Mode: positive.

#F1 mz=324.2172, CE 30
+++ [over 30%]: 149.024 [C8H5O3+]
++ [10 to 30%]: 205.086
+ [up to 10%]: 212.734	218.354	270.476	275.222
Call: Ion formula probably C18H30NO4+. RT = 1.2 min.
Ranked candidates for C18H26O4 [M+NH4]+: Dipentyl phthalate, CCCCCOC(=O)c1ccccc1C(=O)OCCCCC 0.10; other 0.90

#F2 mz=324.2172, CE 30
+++ [over 30%]: 149.024 [C8H5O3+]
++ [10 to 30%]: 205.087
+ [up to 10%]: 76.740	109.489	202.661	215.298
Call: Likely formula C18H26O4 ([M+NH4]+, ion C18H30NO4+). Likely class: Benzene and substituted derivatives. RT = 1.2 min.
Ranked candidates for C18H26O4 [M+NH4]+: 1-O-butyl 2-O-hexyl benzene-1,2-dicarboxylate, CCCCCCOC(=O)c1ccccc1C(=O)OCCCC 0.18; other 0.82

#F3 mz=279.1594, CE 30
+++ [over 30%]: 149.024 [C8H5O3+]
+ [up to 10%]: 80.948	205.086
Call: Tentatively Dibutyl phthalate, CCCCOC(=O)c1ccccc1C(=O)OCCCC or a related isomer (C16H22O4, [M+H]+). RT = 1.2 min.
Ranked candidates for C16H22O4 [M+H]+: Dibutyl phthalate, CCCCOC(=O)c1ccccc1C(=O)OCCCC 0.47; Diisobutyl phthalate, CC(C)COC(=O)c1ccccc1C(=O)OCC(C)C 0.04; Octyl hydrogen phthalate, CCCCCCCCOC(=O)c1ccccc1C(=O)O 0.04; other 0.45

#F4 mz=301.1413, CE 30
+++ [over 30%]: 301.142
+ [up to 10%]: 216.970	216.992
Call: The ion is C16H22NaO4+. Another ion of the same compound would help confirm this. RT = 1.2 min

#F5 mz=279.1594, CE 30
+++ [over 30%]: 149.024 [C8H5O3+]
+ [up to 10%]: 205.086
Call: Tentatively Dibutyl phthalate, CCCCOC(=O)c1ccccc1C(=O)OCCCC or a related isomer (C16H22O4, [M+H]+). Likely class: Benzene and substituted derivatives. RT = 1.2 min.
Ranked candidates for C16H22O4 [M+H]+: Dibutyl phthalate, CCCCOC(=O)c1ccccc1C(=O)OCCCC 0.47; Diisobutyl phthalate, CC(C)COC(=O)c1ccccc1C(=O)OCC(C)C 0.06; Octyl hydrogen phthalate, CCCCCCCCOC(=O)c1ccccc1C(=O)O 0.05; other 0.42

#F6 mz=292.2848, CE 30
+++ [over 30%]: 89.060
++ [10 to 30%]: 71.086 [C5H11+]	85.101 [C6H13+]	90.063	151.097	219.215	219.234
+ [up to 10%]: 86.105	103.998	121.911
Call: Tentatively 2-(2-dodecoxyethoxy)ethanol, CCCCCCCCCCCCOCCOCCO or a related isomer (C16H34O3, [M+NH4]+). RT = 1.2 min.
Ranked candidates for C16H34O3 [M+NH4]+: 2-(2-dodecoxyethoxy)ethanol, CCCCCCCCCCCCOCCOCCO 0.65; other 0.35

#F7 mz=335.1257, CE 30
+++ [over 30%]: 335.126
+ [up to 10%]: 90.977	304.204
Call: The ion is C19H20NaO4+. Another ion of the same compound would help confirm this. RT = 1.1 min

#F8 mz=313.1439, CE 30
+++ [over 30%]: 91.054 [C7H7+]	149.024 [C8H5O3+]
+ [up to 10%]: 205.087	215.300
Call: [M+H]+ of C19H20O4: Benzyl butyl phthalate, CCCCOC(=O)c1ccccc1C(=O)OCc1ccccc1, or an isomer much like it. Likely class: Benzene and substituted derivatives. RT = 1.1 min.
Ranked candidates for C19H20O4 [M+H]+: Benzyl butyl phthalate, CCCCOC(=O)c1ccccc1C(=O)OCc1ccccc1 0.97; other 0.03

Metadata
Organism or sample type: Arabidopsis thaliana
MS platform: Thermo Q Exactive HF hybrid Orbitrap
Run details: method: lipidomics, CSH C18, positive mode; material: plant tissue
Data set: Arabidopsis Nit1 knockout metabolomics
